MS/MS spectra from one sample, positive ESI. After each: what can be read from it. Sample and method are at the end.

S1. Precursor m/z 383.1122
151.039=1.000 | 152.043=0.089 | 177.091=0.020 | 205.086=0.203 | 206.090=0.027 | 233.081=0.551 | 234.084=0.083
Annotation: Ion C21H19O7+, likely [M+H]+ of C21H18O7; structure open. (p = 0.87). RT = 11.1 min.
Possible structures (probability): mitorubrin, CC=CC1=CC2=CC(=O)C(C)(OC(=O)c3c(C)cc(O)cc3O)C(=O)C2=CO1 as [M+H]+: 32%; Talaraculone F, Cc1cc(O)cc(O)c1C(=O)OC1C2=COC(C=CCO)=CC2=CC(=O)C1(C)O as [M+H-H2O]+: 6%; Purpurquinone C, CC=CC1=CC2=CC(=O)C(C)(OC(=O)c3c(C)cc(O)cc3O)C(=O)C2(O)CO1 as [M+H-H2O]+: 5%; none of these: 57%
Peaks: m/z 151.039 C8H7O3+; m/z 205.086 C12H13O3+ (loss of C9H6O4); m/z 233.081 C13H13O4+ (loss of C8H6O3)

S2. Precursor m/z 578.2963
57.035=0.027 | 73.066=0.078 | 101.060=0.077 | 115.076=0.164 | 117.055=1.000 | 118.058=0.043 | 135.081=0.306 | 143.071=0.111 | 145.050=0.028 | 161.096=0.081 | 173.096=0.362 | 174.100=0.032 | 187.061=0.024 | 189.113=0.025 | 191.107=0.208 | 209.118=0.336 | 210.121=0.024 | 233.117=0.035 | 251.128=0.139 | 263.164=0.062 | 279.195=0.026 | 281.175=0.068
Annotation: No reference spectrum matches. Formula candidates: C30H44NO10+ 0.73. Assuming C30H44NO10+: peaks explained: 281.175 C16H25O4+, 263.164 C16H23O3+, 251.128 C14H19O4+, 209.118 C12H17O3+, 191.107 C12H15O2+, 173.096 C12H13O+, 161.096 C11H13O+, 143.071 C7H11O3+, 117.055 C5H9O3+, 115.076 C6H11O2+, 101.060 C5H9O2+, 73.066 C4H9O+. RT = 11.1 min

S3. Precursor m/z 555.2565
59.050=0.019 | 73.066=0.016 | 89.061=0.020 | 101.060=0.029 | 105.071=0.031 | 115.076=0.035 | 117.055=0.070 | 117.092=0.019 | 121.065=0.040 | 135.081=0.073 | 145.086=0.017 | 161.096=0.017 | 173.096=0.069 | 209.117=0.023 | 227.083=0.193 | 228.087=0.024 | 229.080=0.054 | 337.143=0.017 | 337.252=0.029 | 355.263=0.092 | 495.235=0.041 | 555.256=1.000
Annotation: Ion C29H40NaO9+, likely [M+Na]+ of C29H40O9; structure open. A better scan would help confirm this. (p = 0.71). RT = 11.1 min.
Peaks: m/z 59.050 C3H7O+; m/z 73.066 C4H9O+; m/z 89.061 C4H9O2+; m/z 101.060 C5H9O2+; m/z 105.071 C8H9+; m/z 115.076 C6H11O2+; m/z 117.055 C5H9O3+; m/z 117.092 C6H13O2+; m/z 145.086 C7H13O3+; m/z 161.096 C11H13O+; m/z 173.096 C12H13O+; m/z 209.117 C12H17O3+; m/z 337.143 C19H22NaO4+; m/z 495.235 C27H36NaO7+ (loss of C2H4O2); m/z 555.256 precursor

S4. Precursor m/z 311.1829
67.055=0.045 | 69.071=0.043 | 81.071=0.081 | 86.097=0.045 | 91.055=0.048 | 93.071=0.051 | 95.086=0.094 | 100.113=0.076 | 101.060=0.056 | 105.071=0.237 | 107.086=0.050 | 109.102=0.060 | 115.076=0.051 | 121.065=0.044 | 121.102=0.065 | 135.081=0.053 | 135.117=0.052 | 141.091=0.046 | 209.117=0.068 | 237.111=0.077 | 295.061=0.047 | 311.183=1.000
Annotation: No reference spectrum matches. No formula scored well. Fragments with one fitting formula: 141.091 C8H13O2+, 135.117 C10H15+, 121.102 C9H13+, 115.076 C6H11O2+, 109.102 C8H13+, 107.086 C8H11+, 105.071 C8H9+, 101.060 C5H9O2+, 100.113 C6H14N+, 95.086 C7H11+, 93.071 C7H9+, 91.055 C7H7+, 86.097 C5H12N+, 81.071 C6H9+, 69.071 C5H9+, 67.055 C5H7+. RT = 11.1 min

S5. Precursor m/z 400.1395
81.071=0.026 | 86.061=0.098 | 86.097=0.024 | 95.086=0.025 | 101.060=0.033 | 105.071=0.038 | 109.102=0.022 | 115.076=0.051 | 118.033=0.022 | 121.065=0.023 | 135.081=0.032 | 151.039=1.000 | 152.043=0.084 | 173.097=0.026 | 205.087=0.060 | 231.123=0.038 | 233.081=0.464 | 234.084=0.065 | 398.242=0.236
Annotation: Ion C21H22NO7+, likely [M+NH4]+ of C21H18O7; structure open. (p = 0.88). RT = 11.1 min.
Possible structures for C21H18O7 [M+NH4]+ (probability): mitorubrin, CC=CC1=CC2=CC(=O)C(C)(OC(=O)c3c(C)cc(O)cc3O)C(=O)C2=CO1: 36%; none of these: 64%
Peaks: m/z 115.076 C6H11O2+; m/z 151.039 C8H7O3+; m/z 205.087 C12H13O3+ (loss of C9H9NO4); m/z 233.081 C13H13O4+ (loss of C8H9NO3)

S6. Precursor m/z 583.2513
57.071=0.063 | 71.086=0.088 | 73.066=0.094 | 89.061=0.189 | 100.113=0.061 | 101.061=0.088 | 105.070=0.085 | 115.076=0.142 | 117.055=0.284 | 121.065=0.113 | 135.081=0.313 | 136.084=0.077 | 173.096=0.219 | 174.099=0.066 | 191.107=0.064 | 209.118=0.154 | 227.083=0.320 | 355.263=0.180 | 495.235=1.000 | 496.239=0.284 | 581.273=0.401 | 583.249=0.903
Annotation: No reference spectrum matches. No formula scored well. Fragments with one fitting formula: 117.055 C5H9O3+, 115.076 C6H11O2+, 105.070 C8H9+, 101.061 C5H9O2+, 100.113 C6H14N+, 89.061 C4H9O2+, 73.066 C4H9O+, 71.086 C5H11+, 57.071 C4H9+. RT = 11.1 min

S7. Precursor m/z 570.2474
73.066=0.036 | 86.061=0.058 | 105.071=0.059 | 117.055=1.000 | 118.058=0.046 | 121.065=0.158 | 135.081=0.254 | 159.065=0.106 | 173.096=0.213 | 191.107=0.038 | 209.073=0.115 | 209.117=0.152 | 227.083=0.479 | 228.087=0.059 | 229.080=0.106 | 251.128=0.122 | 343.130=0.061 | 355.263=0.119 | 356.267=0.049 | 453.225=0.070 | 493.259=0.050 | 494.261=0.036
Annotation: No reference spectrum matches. No formula scored well. Fragments with one fitting formula: 117.055 C5H9O3+, 105.071 C8H9+, 86.061 C4H8NO+. RT = 11.2 min

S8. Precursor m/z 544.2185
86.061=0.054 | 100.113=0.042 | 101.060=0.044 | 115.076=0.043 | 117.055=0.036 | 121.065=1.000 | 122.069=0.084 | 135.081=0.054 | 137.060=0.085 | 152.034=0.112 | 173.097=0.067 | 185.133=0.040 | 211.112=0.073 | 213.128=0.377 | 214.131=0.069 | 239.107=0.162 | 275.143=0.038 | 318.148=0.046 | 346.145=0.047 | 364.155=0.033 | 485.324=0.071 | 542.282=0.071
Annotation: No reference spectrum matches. No formula scored well. Fragments with one fitting formula: 86.061 C4H8NO+. RT = 11.2 min

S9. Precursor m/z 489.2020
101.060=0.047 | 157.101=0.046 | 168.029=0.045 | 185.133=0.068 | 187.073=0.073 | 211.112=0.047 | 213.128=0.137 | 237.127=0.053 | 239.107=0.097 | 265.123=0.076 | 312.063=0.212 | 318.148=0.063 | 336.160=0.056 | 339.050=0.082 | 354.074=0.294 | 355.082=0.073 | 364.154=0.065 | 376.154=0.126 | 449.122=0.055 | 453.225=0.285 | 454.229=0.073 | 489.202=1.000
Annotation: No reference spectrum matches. No formula scored well. Fragments with one fitting formula: 157.101 C12H13+, 101.060 C5H9O2+. RT = 11.2 min

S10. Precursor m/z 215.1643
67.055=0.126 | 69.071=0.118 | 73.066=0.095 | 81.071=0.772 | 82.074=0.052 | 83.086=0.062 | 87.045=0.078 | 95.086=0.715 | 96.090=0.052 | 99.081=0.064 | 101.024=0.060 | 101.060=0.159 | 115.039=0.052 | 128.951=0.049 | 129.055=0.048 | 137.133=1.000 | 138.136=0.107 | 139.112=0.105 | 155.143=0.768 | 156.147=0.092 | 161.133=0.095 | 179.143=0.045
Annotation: Ion C12H23O3+, likely [M+H]+ of C12H22O3; structure open. (p = 0.93). RT = 11.2 min.
Peaks: m/z 67.055 C5H7+ (loss of C7H16O3); m/z 69.071 C5H9+ (loss of C7H14O3); m/z 73.066 C4H9O+ (loss of C8H14O2); m/z 81.071 C6H9+ (loss of C6H14O3); m/z 83.086 C6H11+ (loss of C6H12O3); m/z 87.045 C4H7O2+ (loss of C8H16O); m/z 95.086 C7H11+ (loss of C5H12O3); m/z 99.081 C6H11O+ (loss of C6H12O2); m/z 101.024 C4H5O3+ (loss of C8H18); m/z 101.060 C5H9O2+ (loss of C7H14O); m/z 115.039 C5H7O3+ (loss of C7H16); m/z 129.055 C6H9O3+ (loss of C6H14); m/z 137.133 C10H17+ (loss of C2H6O3); m/z 139.112 C9H15O+ (loss of C3H8O2); m/z 155.143 C10H19O+ (loss of C2H4O2); m/z 161.133 C12H17+ (loss of 3 H2O); m/z 179.143 C12H19O+ (loss of 2 H2O)

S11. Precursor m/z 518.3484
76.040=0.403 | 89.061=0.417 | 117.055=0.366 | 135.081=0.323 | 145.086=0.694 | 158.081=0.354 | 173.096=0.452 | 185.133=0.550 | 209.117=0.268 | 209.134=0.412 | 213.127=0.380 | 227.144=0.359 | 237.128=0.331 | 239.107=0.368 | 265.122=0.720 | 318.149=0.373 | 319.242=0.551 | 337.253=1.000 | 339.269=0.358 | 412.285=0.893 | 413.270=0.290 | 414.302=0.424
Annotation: Best ion formula, uncertain: C30H48NO6+. (p = 0.71). RT = 11.2 min.
Peaks: m/z 76.040 C2H6NO2+; m/z 117.055 C5H9O3+; m/z 145.086 C7H13O3+; m/z 158.081 C7H12NO3+; m/z 173.096 C12H13O+; m/z 185.133 C14H17+; m/z 209.117 C12H17O3+; m/z 209.134 C16H17+; m/z 213.127 C15H17O+; m/z 227.144 C16H19O+; m/z 237.128 C17H17O+; m/z 239.107 C16H15O2+; m/z 265.122 C18H17O2+; m/z 337.253 C24H33O+ (loss of C6H15NO5); m/z 339.269 C24H35O+ (loss of C6H13NO5); m/z 412.285 C26H38NO3+ (loss of C4H10O3); m/z 413.270 C26H37O4+ (loss of C4H11NO2); m/z 414.302 C26H40NO3+ (loss of C4H8O3)

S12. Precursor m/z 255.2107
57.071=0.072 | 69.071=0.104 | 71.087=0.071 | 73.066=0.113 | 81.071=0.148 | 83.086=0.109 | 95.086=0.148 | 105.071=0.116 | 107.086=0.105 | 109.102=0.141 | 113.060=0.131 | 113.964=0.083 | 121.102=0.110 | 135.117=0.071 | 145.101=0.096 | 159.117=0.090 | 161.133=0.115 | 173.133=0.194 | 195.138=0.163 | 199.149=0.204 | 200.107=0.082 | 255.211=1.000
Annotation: Best ion formula, uncertain: C19H27+. (p = 0.59). RT = 11.2 min.
Peaks: m/z 57.071 C4H9+ (loss of C15H18); m/z 69.071 C5H9+ (loss of C14H18); m/z 71.087 C5H11+ (loss of C14H16); m/z 81.071 C6H9+ (loss of C13H18); m/z 83.086 C6H11+ (loss of C13H16); m/z 95.086 C7H11+ (loss of C12H16); m/z 105.071 C8H9+ (loss of C11H18); m/z 107.086 C8H11+ (loss of C11H16); m/z 109.102 C8H13+ (loss of C11H14); m/z 121.102 C9H13+ (loss of C10H14); m/z 135.117 C10H15+ (loss of C9H12); m/z 145.101 C11H13+ (loss of C8H14); m/z 159.117 C12H15+ (loss of C7H12); m/z 161.133 C12H17+ (loss of C7H10); m/z 173.133 C13H17+ (loss of C6H10); m/z 199.149 C15H19+ (loss of C4H8); m/z 255.211 precursor

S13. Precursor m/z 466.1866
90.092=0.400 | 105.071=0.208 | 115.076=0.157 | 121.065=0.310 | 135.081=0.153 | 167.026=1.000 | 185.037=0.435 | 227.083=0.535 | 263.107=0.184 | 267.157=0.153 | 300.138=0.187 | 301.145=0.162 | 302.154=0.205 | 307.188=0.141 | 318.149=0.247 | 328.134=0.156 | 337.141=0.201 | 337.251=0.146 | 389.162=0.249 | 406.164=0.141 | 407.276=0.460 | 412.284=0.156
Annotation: Best ion formula, uncertain: C26H28NO7+. This ion alone may not settle the call. (p = 0.84). RT = 11.2 min.
Peaks: m/z 90.092 C4H12NO+; m/z 105.071 C8H9+; m/z 115.076 C6H11O2+; m/z 263.107 C18H15O2+; m/z 300.138 C21H18NO+ (loss of C5H10O6); m/z 301.145 C18H21O4+ (loss of C8H7NO3); m/z 302.154 C21H20NO+ (loss of C5H8O6); m/z 318.149 C21H20NO2+ (loss of C5H8O5); m/z 328.134 C22H18NO2+ (loss of C4H10O5); m/z 389.162 C21H25O7+ (loss of C5H3N); m/z 406.164 C24H24NO5+ (loss of C2H4O2)

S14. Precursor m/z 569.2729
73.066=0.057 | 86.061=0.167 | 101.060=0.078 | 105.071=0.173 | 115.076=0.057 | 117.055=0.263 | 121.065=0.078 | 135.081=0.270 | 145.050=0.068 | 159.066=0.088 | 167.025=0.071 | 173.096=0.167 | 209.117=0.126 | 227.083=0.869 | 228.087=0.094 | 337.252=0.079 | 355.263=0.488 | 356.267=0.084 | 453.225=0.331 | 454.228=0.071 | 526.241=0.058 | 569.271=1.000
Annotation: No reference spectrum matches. No formula scored well. Fragments with one fitting formula: 117.055 C5H9O3+, 105.071 C8H9+, 101.060 C5H9O2+, 86.061 C4H8NO+, 73.066 C4H9O+. RT = 11.3 min

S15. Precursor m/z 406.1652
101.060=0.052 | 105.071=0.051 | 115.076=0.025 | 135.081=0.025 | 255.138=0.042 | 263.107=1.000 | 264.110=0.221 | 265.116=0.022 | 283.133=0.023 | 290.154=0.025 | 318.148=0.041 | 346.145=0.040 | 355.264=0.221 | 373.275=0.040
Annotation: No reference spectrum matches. No formula scored well. Fragments with one fitting formula: 105.071 C8H9+, 101.060 C5H9O2+. RT = 11.3 min

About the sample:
Source: Fusarium fujikuroi
Instrument: Q Exactive
Material: culture extract
Medium: low-nitrogen ICI medium (6 mM NH4NO3)
Treatment: conditioned medium of R. solanacearum GMI1000 (ralsolamycin producer)
Title: Fusarium
